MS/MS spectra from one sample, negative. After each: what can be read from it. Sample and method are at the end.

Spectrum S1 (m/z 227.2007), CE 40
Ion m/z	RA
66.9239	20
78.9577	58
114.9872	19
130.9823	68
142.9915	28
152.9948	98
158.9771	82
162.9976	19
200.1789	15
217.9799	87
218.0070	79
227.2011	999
Best ion formula, uncertain: C14H27O2-. Possibly formed in the source. Observed at 9.6 min.

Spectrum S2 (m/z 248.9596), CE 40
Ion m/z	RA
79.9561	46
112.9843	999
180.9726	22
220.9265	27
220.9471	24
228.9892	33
Probably not a sample metabolite as such: salt cluster ion, C4O4F6Na-. Observed at 9.6 min.

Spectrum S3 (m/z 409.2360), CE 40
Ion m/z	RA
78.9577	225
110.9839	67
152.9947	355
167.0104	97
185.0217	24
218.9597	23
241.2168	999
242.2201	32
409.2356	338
Likely formula C19H39O7P ([M-H]-, ion C19H38O7P-). Likely class: Glycerophospholipids. Observed at 9.6 min.
Peak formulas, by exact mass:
  78.9577 = O3P-
  110.9839 = CH4O4P-
  152.9947 = C3H6O5P-
  167.0104 = C4H8O5P-
  241.2168 = C15H29O2-
  409.2356 = C19H38O7P- precursor
Candidates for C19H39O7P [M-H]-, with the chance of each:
  CCCCCCCCCCCCCCC(=O)OCC(O)COP(=O)(O)OC (in silico), p=0.12
  CCC(C)CCCCCCCCCCC(=O)OCC(O)COP(=O)(O)OC (in silico), p=0.05
  other, p=0.83

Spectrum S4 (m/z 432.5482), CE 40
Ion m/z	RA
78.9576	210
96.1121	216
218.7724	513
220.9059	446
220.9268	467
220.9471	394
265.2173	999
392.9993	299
Likely inorganic or metal-containing ion. Observed at 9.7 min.

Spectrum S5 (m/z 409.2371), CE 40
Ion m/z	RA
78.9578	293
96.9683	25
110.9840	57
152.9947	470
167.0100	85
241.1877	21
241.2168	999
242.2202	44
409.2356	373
Likely formula C19H39O7P ([M-H]-, ion C19H38O7P-). Likely class: Glycerophospholipids. Observed at 9.7 min.
Peak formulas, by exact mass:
  78.9578 = O3P-
  110.9840 = CH4O4P-
  152.9947 = C3H6O5P-
  167.0100 = C4H8O5P-
  241.2168 = C15H29O2-
  409.2356 = C19H38O7P- precursor
Candidates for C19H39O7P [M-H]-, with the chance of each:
  CCCCCCCCCCCCCCC(=O)OCC(O)COP(=O)(O)OC (in silico), p=0.12
  CCC(C)CCCCCCCCCCC(=O)OCC(O)COP(=O)(O)OC (in silico), p=0.05
  other, p=0.83

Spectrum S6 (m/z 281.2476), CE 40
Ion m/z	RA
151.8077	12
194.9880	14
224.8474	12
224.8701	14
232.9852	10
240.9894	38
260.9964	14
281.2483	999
Best ion formula, uncertain: C18H33O2-. A better scan would help confirm this. Observed at 9.7 min.

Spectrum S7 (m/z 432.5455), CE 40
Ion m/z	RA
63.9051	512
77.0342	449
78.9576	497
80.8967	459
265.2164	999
Likely inorganic or metal-containing ion. A better scan would help confirm this. Observed at 9.7 min.

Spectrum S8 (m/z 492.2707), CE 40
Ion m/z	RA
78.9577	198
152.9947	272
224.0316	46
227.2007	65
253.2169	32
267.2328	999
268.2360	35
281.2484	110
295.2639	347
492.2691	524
Tentatively CCCCCCC=CCCCCCCCC(=O)OCC(O)COP(=O)(O)OCCNC(C)=O or a related isomer (C23H44NO8P, [M-H]-). Likely class: Glycerophospholipids. Observed at 9.7 min.
Peak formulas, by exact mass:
  78.9577 = O3P-
  152.9947 = C3H6O5P-
  224.0316 = C6H11NO6P-
  227.2007 = C14H27O2-
  267.2328 = C17H31O2-
  281.2484 = C18H33O2-
  295.2639 = C19H35O2-
  492.2691 = C23H43NO8P- precursor

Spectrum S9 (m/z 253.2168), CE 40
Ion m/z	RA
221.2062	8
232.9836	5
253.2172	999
Best ion formula, uncertain: C16H29O2-. A better scan would help confirm this. Observed at 9.7 min.

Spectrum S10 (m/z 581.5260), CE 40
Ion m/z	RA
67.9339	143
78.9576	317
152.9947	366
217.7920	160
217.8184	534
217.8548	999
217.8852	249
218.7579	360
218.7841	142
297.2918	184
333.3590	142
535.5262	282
Likely inorganic or metal-containing ion. Observed at 9.7 min.

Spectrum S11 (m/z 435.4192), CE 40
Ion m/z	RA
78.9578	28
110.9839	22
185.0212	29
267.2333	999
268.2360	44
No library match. Candidate ion formulas, none certain: C29H55O2-, score 0.78. Top candidate: [M-H]- of C29H56O2. The spectrum may be mixed. Observed at 9.7 min.

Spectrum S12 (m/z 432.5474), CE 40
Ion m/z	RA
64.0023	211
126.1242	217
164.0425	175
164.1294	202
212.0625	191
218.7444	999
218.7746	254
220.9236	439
Likely inorganic or metal-containing ion. A better scan would help confirm this. Observed at 9.7 min.

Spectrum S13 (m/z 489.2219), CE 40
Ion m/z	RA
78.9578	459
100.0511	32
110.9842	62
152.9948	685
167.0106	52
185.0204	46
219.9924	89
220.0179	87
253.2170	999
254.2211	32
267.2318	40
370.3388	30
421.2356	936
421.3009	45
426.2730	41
Likely formula C20H39O7P ([M-H+HCOONa]-, ion C21H39NaO9P-). Likely class: Glycerophospholipids. Another ion of the same compound would help confirm this. Observed at 9.8 min.
Peak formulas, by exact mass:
  78.9578 = O3P-
  253.2170 = C16H29O2-
  421.2356 = C20H38O7P- (CHNaO2 lost)

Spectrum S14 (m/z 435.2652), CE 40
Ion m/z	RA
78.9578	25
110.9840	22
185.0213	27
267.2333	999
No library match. Candidate ion formulas, none certain: C25H40O4P-, score 0.12. The spectrum may be mixed. Observed at 9.8 min.

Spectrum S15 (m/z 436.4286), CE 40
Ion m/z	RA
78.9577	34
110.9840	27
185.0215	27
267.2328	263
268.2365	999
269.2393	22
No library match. Candidate ion formulas, none certain: C27H54N3O-, score 0.16. The spectrum may be mixed. Observed at 9.8 min.

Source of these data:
Sample origin: Edwardsiella tarda
Mass spectrometer: Agilent 6470A
This injection: medium: M9 minimal medium; treatment: control (no arginine); time: 5 h; material: Bacterial cells; strain: ATCC 15947; sample source: Wild-type
Dataset: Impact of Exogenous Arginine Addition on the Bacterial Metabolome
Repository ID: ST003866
